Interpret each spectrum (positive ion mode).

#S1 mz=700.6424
100.040  38 "C4H6NO2+"
107.085  34 "C8H11+"
111.115  14
127.062  7
142.938  62
183.116  17 "C14H15+"
213.108  16
252.266  30 "C17H34N+"
254.282  59 "C17H36N+"
264.267  96 "C18H34N+"
265.257  46
270.278  38 "C17H36NO+"
282.276  100
293.131  6
300.289  75 "C18H38NO2+"
322.274  17
326.272  11
340.287  18
382.367  33 "C24H48NO2+"
664.608  16
682.631  32 "C42H84NO5+"
Identity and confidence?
Ion C42H86NO6+, likely [M+H]+ of C42H85NO6; structure open. Estimated probability 0.87. Observed at 25.6 min.

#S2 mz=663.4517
123.040  9
142.937  4
255.135  2
315.201  4
327.077  6 "C18H16O4P+"
338.848  3
359.165  3
383.138  12 "C22H24O4P+"
439.202  38 "C26H32O4P+"
495.265  100 "C30H40O4P+"
551.328  16
607.387  3
644.030  3
645.356  3
What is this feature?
Likely Tris(2,4-di-tert-butylphenyl)phosphate, CC(C)(C)c1ccc(OP(=O)(Oc2ccc(C(C)(C)C)cc2C(C)(C)C)Oc2ccc(C(C)(C)C)cc2C(C)(C)C)c(C(C)(C)C)c1 or a close isomer (C42H63O4P, [M+H]+). Class: Organic phosphoric acids and derivatives. Estimated probability 0.72. Observed at 25.3 min.
Chance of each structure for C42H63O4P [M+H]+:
- Tris(2,4-di-tert-butylphenyl)phosphate, CC(C)(C)c1ccc(OP(=O)(Oc2ccc(C(C)(C)C)cc2C(C)(C)C)Oc2ccc(C(C)(C)C)cc2C(C)(C)C)c(C(C)(C)C)c1 (0.38)
- tris(3,5-ditert-butylphenyl) phosphate, CC(C)(C)c1cc(OP(=O)(Oc2cc(C(C)(C)C)cc(C(C)(C)C)c2)Oc2cc(C(C)(C)C)cc(C(C)(C)C)c2)cc(C(C)(C)C)c1 (0.04)
- none of these (0.58)

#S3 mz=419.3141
121.028  48 "C7H5O2+"
123.046  3
149.022  100 "C8H5O3+"
167.083  16
307.151  7
Identity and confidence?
[M+H]+ of C26H42O4; a weak lead is Diisononyl phthalate, CC(C)CCCCCCOC(=O)c1ccccc1C(=O)OCCCCCCC(C)C or something close to it. Class: Benzene and substituted derivatives. Estimated probability 0.64. Observed at 25.0 min.
Chance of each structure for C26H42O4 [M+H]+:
- Diisononyl phthalate, CC(C)CCCCCCOC(=O)c1ccccc1C(=O)OCCCCCCC(C)C (0.26)
- Octyl decyl phthalate, CCCCCCCCCCOC(=O)c1ccccc1C(=O)OCCCCCCCC (0.07)
- Dinonyl phthalate, CCCCCCCCCOC(=O)c1ccccc1C(=O)OCCCCCCCCC (0.05)
- 1-O-heptyl 2-O-(9-methyldecyl) benzene-1,2-dicarboxylate, CCCCCCCOC(=O)c1ccccc1C(=O)OCCCCCCCCC(C)C (0.03)
- none of these (0.59)

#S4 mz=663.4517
161.130  6
253.102  4
327.077  8 "C18H16O4P+"
363.172  5 "C27H23O+"
383.140  28 "C22H24O4P+"
439.203  40
495.265  100 "C30H40O4P+"
496.259  4
515.294  7
551.325  19 "C34H48O4P+"
607.389  3
Annotation?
Likely Tris(2,4-di-tert-butylphenyl)phosphate, CC(C)(C)c1ccc(OP(=O)(Oc2ccc(C(C)(C)C)cc2C(C)(C)C)Oc2ccc(C(C)(C)C)cc2C(C)(C)C)c(C(C)(C)C)c1 (C42H63O4P, [M+H]+). Class: Organic phosphoric acids and derivatives. Estimated probability 0.80. Observed at 24.7 min.
Chance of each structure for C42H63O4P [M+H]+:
- Tris(2,4-di-tert-butylphenyl)phosphate, CC(C)(C)c1ccc(OP(=O)(Oc2ccc(C(C)(C)C)cc2C(C)(C)C)Oc2ccc(C(C)(C)C)cc2C(C)(C)C)c(C(C)(C)C)c1 (0.80)
- none of these (0.20)

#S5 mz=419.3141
121.027  11 "C7H5O2+"
128.142  5
137.058  6 "C8H9O2+"
149.022  100 "C8H5O3+"
149.115  11
229.124  5
What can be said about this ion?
[M+H]+ of C26H42O4; a weak lead is Diisononyl phthalate, CC(C)CCCCCCOC(=O)c1ccccc1C(=O)OCCCCCCC(C)C or something close to it. Class: Benzene and substituted derivatives. This scan alone may not settle the call. Estimated probability 0.66. Observed at 25.8 min.
Chance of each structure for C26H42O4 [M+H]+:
- Diisononyl phthalate, CC(C)CCCCCCOC(=O)c1ccccc1C(=O)OCCCCCCC(C)C (0.23)
- Dinonyl phthalate, CCCCCCCCCOC(=O)c1ccccc1C(=O)OCCCCCCCCC (0.08)
- Octyl decyl phthalate, CCCCCCCCCCOC(=O)c1ccccc1C(=O)OCCCCCCCC (0.05)
- 2-O-(5-methylhexyl) 1-O-undecyl benzene-1,2-dicarboxylate, CCCCCCCCCCCOC(=O)c1ccccc1C(=O)OCCCCC(C)C (0.03)
- none of these (0.61)

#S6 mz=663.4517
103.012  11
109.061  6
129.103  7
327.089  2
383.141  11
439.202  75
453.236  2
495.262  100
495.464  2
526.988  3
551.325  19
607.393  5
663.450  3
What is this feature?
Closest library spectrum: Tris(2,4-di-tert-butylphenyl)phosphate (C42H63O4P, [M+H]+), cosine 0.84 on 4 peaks; too weak to name it. Observed at 25.4 min.

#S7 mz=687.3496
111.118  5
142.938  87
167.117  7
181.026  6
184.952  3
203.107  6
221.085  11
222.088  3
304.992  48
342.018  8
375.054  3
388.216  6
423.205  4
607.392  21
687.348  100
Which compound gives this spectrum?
Mass differences fit SO3 to 607.392. Low-mass fragments fit 167.117 C9H15N2O+. Observed at 24.7 min.

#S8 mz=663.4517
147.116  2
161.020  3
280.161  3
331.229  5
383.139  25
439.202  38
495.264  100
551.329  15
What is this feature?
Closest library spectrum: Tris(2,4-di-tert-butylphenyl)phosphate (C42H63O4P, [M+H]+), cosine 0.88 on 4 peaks; too weak to name it. Observed at 24.8 min.

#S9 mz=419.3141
107.083  11
129.017  11 "C5H5O4+"
149.023  100 "C8H5O3+"
203.178  5 "C15H23+"
204.043  8
Identity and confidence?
Ion C26H43O4+, likely [M+H]+ of C26H42O4; structure open. Class: Benzene and substituted derivatives. Estimated probability 0.73. Observed at 24.9 min.
Chance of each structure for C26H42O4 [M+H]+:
- Diisononyl phthalate, CC(C)CCCCCCOC(=O)c1ccccc1C(=O)OCCCCCCC(C)C (0.26)
- Octyl decyl phthalate, CCCCCCCCCCOC(=O)c1ccccc1C(=O)OCCCCCCCC (0.04)
- none of these (0.70)

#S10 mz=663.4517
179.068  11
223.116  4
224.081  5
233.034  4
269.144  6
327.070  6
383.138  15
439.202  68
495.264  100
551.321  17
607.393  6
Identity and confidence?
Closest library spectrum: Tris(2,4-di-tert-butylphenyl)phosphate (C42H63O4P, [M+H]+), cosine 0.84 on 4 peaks; too weak to name it. Observed at 25.2 min.

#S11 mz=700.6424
111.107  16
123.042  3
123.116  4
142.936  18
158.082  8
172.133  8 "C9H18NO2+"
179.180  4
239.234  9
247.240  16 "C18H31+"
252.267  11 "C17H34N+"
254.286  3
263.268  6
264.266  23
265.251  38 "C18H33O+"
274.943  8
275.086  4
280.261  8
282.279  100 "C18H36NO+"
283.260  4
286.978  14
300.289  33 "C18H38NO2+"
340.282  4 "C20H38NO3+"
341.015  8
368.382  6
602.292  2
613.407  13
620.396  10
664.626  7
What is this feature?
Ion C42H86NO6+, likely [M+H]+ of C42H85NO6; structure open. Estimated probability 0.81. Observed at 25.5 min.

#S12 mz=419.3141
109.065  14 "C7H9O+"
121.030  5
123.079  5 "C8H11O+"
149.022  100 "C8H5O3+"
239.089  3
341.194  10
Identity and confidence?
Likely Diisononyl phthalate, CC(C)CCCCCCOC(=O)c1ccccc1C(=O)OCCCCCCC(C)C or a close isomer (C26H42O4, [M+H]+). Class: Benzene and substituted derivatives. Estimated probability 0.71. Observed at 25.9 min.
Chance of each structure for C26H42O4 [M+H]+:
- Diisononyl phthalate, CC(C)CCCCCCOC(=O)c1ccccc1C(=O)OCCCCCCC(C)C (0.29)
- Dinonyl phthalate, CCCCCCCCCOC(=O)c1ccccc1C(=O)OCCCCCCCCC (0.10)
- Octyl decyl phthalate, CCCCCCCCCCOC(=O)c1ccccc1C(=O)OCCCCCCCC (0.07)
- 2-O-(5-methylhexyl) 1-O-undecyl benzene-1,2-dicarboxylate, CCCCCCCCCCCOC(=O)c1ccccc1C(=O)OCCCCC(C)C (0.04)
- none of these (0.50)

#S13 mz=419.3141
103.056  12
121.027  17 "C7H5O2+"
126.971  14
149.023  100 "C8H5O3+"
190.998  8
345.261  4
What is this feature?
[M+H]+ of C26H42O4; a weak lead is Diisononyl phthalate, CC(C)CCCCCCOC(=O)c1ccccc1C(=O)OCCCCCCC(C)C or something close to it. Class: Benzene and substituted derivatives. Estimated probability 0.67. Observed at 25.6 min.
Chance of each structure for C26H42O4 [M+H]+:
- Diisononyl phthalate, CC(C)CCCCCCOC(=O)c1ccccc1C(=O)OCCCCCCC(C)C (0.29)
- Dinonyl phthalate, CCCCCCCCCOC(=O)c1ccccc1C(=O)OCCCCCCCCC (0.10)
- Octyl decyl phthalate, CCCCCCCCCCOC(=O)c1ccccc1C(=O)OCCCCCCCC (0.07)
- 2-O-(5-methylhexyl) 1-O-undecyl benzene-1,2-dicarboxylate, CCCCCCCCCCCOC(=O)c1ccccc1C(=O)OCCCCC(C)C (0.04)
- none of these (0.50)

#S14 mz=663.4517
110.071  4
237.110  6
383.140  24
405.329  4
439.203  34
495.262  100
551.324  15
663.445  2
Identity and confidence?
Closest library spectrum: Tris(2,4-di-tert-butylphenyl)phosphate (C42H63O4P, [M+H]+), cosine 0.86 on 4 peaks; too weak to name it. Observed at 25.4 min.

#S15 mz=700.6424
100.039  7 "C4H6NO2+"
109.100  8 "C8H13+"
111.080  24 "C7H11O+"
111.115  10
121.100  16
123.116  11 "C9H15+"
135.114  20
142.936  20
149.131  5 "C11H17+"
179.069  9 "C10H11O3+"
201.129  5
235.242  6
240.261  5
247.240  7 "C18H31+"
252.266  23
264.267  51 "C18H34N+"
265.250  19 "C18H33O+"
282.277  100 "C18H36NO+"
300.287  22
318.296  9
322.274  16
364.358  26
365.336  7
401.197  4
434.402  10
452.406  9
664.622  5 "C42H82NO4+"
Annotation?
Ion C42H86NO6+, likely [M+H]+ of C42H85NO6; structure open. Estimated probability 0.72. Observed at 25.5 min.

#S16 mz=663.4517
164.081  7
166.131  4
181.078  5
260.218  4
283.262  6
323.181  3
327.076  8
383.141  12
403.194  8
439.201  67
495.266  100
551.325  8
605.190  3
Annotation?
Ion formula C42H64O4P+; adduct and structure open. This scan alone may not settle the call. Observed at 24.8 min.

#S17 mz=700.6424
109.101  31 "C8H13+"
111.118  4
119.008  16
123.116  27 "C9H15+"
137.135  14
142.936  20
147.116  9 "C11H15+"
227.126  14
228.157  9
238.256  15
247.245  6
252.264  35
256.263  11 "C16H34NO+"
264.267  42 "C18H34N+"
265.248  23
282.278  100 "C18H36NO+"
300.289  27 "C18H38NO2+"
322.274  3
326.264  11
365.349  8
424.366  4
510.280  6
581.438  5
616.596  17
646.605  14
664.622  9 "C42H82NO4+"
Best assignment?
Tentative composition C42H86NO6+. Estimated probability 0.79. Observed at 25.5 min.

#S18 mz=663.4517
123.040  5
145.097  11
191.032  3
251.047  8
255.119  3
305.276  4
327.077  7 "C18H16O4P+"
383.139  20 "C22H24O4P+"
417.373  4
439.203  58 "C26H32O4P+"
495.264  100 "C30H40O4P+"
551.329  18
607.391  6
Best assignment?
Likely Tris(2,4-di-tert-butylphenyl)phosphate, CC(C)(C)c1ccc(OP(=O)(Oc2ccc(C(C)(C)C)cc2C(C)(C)C)Oc2ccc(C(C)(C)C)cc2C(C)(C)C)c(C(C)(C)C)c1 or a close isomer (C42H63O4P, [M+H]+). Class: Organic phosphoric acids and derivatives. Estimated probability 0.76. Observed at 25.4 min.
Chance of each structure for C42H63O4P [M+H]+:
- Tris(2,4-di-tert-butylphenyl)phosphate, CC(C)(C)c1ccc(OP(=O)(Oc2ccc(C(C)(C)C)cc2C(C)(C)C)Oc2ccc(C(C)(C)C)cc2C(C)(C)C)c(C(C)(C)C)c1 (0.29)
- tris(3,5-ditert-butylphenyl) phosphate, CC(C)(C)c1cc(OP(=O)(Oc2cc(C(C)(C)C)cc(C(C)(C)C)c2)Oc2cc(C(C)(C)C)cc(C(C)(C)C)c2)cc(C(C)(C)C)c1 (0.05)
- tris[2-(2,4,4-trimethylpentan-2-yl)phenyl] phosphate, CC(C)(C)CC(C)(C)c1ccccc1OP(=O)(Oc1ccccc1C(C)(C)CC(C)(C)C)Oc1ccccc1C(C)(C)CC(C)(C)C (0.05)
- none of these (0.61)

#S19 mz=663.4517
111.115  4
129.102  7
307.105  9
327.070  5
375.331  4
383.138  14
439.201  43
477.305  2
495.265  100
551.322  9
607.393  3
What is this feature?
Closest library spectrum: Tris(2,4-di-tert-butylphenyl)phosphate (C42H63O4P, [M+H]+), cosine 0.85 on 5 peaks; too weak to name it. Low-mass fragments fit 129.102 C6H13N2O+. Observed at 25.3 min.

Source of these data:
Sample origin: Oldenlandia diffusa
Mass spectrometer: 6545 Q-TOF LC/MS
Preparation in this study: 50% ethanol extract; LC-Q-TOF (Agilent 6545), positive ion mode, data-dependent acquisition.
Run details: extract: 50% ethanol; material: herbal medicine (traditional Chinese medicine) extract
Project: TCM BHSSC 50% EtOH extract Positive ion data
